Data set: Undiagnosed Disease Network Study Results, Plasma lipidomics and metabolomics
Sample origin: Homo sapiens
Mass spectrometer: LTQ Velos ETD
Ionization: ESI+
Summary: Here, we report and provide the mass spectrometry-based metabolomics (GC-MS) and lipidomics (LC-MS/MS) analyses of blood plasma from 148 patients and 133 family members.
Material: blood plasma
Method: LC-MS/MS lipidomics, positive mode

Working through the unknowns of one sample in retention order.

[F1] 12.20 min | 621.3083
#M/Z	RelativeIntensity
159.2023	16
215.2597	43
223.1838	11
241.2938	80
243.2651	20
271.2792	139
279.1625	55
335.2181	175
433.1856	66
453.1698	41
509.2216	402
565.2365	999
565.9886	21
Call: The ion is C33H51O7P2+. This scan alone may not settle the call. Some main peaks are unassigned, so the spectrum may be mixed.

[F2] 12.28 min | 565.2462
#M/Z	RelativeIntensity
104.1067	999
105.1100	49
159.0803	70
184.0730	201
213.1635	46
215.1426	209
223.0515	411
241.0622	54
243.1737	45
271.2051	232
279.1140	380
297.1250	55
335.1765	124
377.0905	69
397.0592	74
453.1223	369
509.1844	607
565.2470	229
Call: Tentative composition C29H43O7P2+. Confidence 0.58.
Assigned peaks: 159.0803 C11H11O+ | 184.0730 C9H12O4+• | 213.1635 C16H21+ | 215.1426 C15H19O+ | 223.0515 C11H12O3P+ | 241.0622 C11H14O4P+ | 243.1737 C17H23O+ | 271.2051 C19H27O+ | 279.1140 C15H20O3P+ | 297.1250 C15H22O4P+ | 335.1765 C19H28O3P+ | 377.0905 C15H23O7P2+ | 397.0592 C17H19O7P2+ | 453.1223 C21H27O7P2+ | 509.1844 C25H35O7P2+ | 565.2470 C29H43O7P2+ (precursor)

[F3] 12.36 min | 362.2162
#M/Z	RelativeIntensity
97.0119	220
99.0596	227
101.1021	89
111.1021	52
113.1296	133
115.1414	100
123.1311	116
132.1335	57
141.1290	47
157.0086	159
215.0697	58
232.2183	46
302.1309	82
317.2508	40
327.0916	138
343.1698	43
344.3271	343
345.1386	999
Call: The ion is C17H32NO7+. This scan alone may not settle the call. Some main peaks are unassigned, so the spectrum may be mixed.
